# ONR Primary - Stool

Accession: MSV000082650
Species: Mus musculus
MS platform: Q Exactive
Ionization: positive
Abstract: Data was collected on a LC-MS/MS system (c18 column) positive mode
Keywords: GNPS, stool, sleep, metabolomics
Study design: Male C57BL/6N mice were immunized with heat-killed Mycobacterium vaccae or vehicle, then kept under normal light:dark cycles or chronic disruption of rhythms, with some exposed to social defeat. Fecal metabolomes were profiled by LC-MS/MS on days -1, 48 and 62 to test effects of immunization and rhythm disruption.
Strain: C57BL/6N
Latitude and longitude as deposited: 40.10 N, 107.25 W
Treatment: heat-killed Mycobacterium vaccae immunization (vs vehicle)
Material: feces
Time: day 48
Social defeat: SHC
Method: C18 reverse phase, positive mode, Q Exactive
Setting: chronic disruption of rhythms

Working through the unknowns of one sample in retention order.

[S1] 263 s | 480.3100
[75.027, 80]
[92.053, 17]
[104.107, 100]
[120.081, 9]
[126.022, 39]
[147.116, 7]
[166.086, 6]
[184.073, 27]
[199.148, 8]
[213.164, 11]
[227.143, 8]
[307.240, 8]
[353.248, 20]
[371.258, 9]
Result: Tentatively the lipid LPC 15:1 (C23H46NO7P, [M+H]+). This scan alone may not settle the call. (p = 0.69).
Fragment ions: 104.107 C5H14NO+ | 120.081 C8H10N+ | 147.116 C11H15+ | 166.086 C9H12NO2+ | 184.073 C5H15NO4P+ | 199.148 C15H19+ | 213.164 C16H21+ | 227.143 C16H19O+ | 307.240 C16H36O3P+

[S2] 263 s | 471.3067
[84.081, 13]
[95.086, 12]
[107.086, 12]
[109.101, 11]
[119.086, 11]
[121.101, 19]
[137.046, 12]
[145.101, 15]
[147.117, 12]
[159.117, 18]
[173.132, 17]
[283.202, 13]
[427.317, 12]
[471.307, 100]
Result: Losses from the precursor: CO2 to 427.317. Fragments with one fitting formula: 173.132 C13H17+, 159.117 C12H15+, 147.117 C11H15+, 145.101 C11H13+, 137.046 C5H5N4O+, 121.101 C9H13+, 119.086 C9H11+, 109.101 C8H13+, 107.086 C8H11+, 95.086 C7H11+, 84.081 C5H10N+. Commonly read as 84.081 (lysine or pipecolate immonium), though other structures fit. Formula candidates: C24H43N2O7+, score 0.35.

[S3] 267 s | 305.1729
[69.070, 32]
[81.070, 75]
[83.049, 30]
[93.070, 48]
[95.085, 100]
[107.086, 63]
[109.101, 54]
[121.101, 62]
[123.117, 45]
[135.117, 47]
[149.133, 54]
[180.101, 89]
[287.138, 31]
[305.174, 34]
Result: Fragments with one fitting formula: 149.133 C11H17+, 135.117 C10H15+, 123.117 C9H15+, 121.101 C9H13+, 109.101 C8H13+, 107.086 C8H11+, 95.085 C7H11+, 93.070 C7H9+, 83.049 C5H7O+, 81.070 C6H9+, 69.070 C5H9+.

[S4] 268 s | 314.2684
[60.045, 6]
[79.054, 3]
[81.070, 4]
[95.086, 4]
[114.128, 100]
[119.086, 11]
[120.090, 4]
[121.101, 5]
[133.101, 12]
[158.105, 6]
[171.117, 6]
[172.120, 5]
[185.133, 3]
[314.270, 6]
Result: Ion formula probably C18H36NO3+. (p = 0.90).
Fragment ions: 60.045 C2H6NO+ | 95.086 C7H11+ | 114.128 C7H16N+ | 119.086 C9H11+ | 121.101 C9H13+ | 133.101 C10H13+ | 171.117 C13H15+ | 314.270 C18H36NO3+ precursor

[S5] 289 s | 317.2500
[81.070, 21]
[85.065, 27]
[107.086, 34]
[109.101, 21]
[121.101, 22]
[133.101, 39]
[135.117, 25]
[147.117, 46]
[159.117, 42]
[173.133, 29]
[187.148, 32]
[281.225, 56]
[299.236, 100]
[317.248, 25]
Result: Fragments with one fitting formula: 109.101 C8H13+, 107.086 C8H11+, 85.065 C5H9O+, 81.070 C6H9+.

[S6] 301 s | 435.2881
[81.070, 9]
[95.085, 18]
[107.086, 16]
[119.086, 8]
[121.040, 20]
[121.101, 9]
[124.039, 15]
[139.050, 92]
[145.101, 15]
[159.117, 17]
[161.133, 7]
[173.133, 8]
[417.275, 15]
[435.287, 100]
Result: Ion formula probably C27H40NaO3+. This ion alone may not settle the call.

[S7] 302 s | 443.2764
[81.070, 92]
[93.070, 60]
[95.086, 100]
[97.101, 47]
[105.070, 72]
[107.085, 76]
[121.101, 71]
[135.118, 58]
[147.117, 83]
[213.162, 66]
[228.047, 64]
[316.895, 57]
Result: Ion formula probably C25H40NaO5+. (p = 0.55).
Fragment ions: 81.070 C6H9+ | 93.070 C7H9+ | 95.086 C7H11+ | 97.101 C7H13+ | 105.070 C8H9+ | 107.085 C8H11+ | 121.101 C9H13+ | 135.118 C10H15+ | 147.117 C11H15+

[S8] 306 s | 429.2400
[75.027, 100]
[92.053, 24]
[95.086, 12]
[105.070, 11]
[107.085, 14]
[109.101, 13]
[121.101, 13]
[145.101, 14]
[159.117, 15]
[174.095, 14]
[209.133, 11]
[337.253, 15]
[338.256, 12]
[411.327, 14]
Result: Fragments with one fitting formula: 159.117 C12H15+, 145.101 C11H13+, 121.101 C9H13+, 109.101 C8H13+, 107.085 C8H11+, 105.070 C8H9+, 95.086 C7H11+.

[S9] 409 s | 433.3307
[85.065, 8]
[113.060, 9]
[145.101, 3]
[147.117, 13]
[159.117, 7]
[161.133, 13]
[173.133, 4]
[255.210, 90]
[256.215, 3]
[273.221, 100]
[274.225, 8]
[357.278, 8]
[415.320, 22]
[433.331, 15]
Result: [M+H]+ of C27H44O4; a weak lead is Barbourgenin, CC1C2C(CC3C4CCC5CC(O)CCC5(C)C4CCC32C)OC12CCC(CO)CO2 or something close to it. (p = 0.50).
Fragment ions: 85.065 C5H9O+ | 113.060 C6H9O2+ | 147.117 C11H15+ | 159.117 C12H15+ | 161.133 C12H17+ | 255.210 C19H27+ | 273.221 C19H29O+ | 357.278 C24H37O2+ | 415.320 C27H43O3+ | 433.331 C27H45O4+ precursor

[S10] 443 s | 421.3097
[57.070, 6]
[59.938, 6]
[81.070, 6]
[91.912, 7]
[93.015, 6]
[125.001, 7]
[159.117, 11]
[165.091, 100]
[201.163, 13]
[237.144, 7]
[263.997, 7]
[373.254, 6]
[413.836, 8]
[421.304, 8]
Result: Ion formula probably C29H41O2+. (p = 0.81).
Candidates for C29H40O2 [M+H]+, with the chance of each: CC(C)=CCCC(C)=CC=CC(C)=CC=CC1(C)CCc2c(C)c(O)c(C)c(C)c2O1: 19% | none of these: 81%
Fragment ions: 57.070 C4H9+ | 81.070 C6H9+ | 159.117 C12H15+ | 165.091 C10H13O2+ | 201.163 C15H21+ | 373.254 C27H33O+

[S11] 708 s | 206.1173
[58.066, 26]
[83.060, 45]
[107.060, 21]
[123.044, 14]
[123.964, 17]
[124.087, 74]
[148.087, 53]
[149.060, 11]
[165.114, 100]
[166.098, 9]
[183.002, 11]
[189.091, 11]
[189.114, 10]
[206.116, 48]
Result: Ion formula probably C12H16NO2+. The call may need more than this one scan.
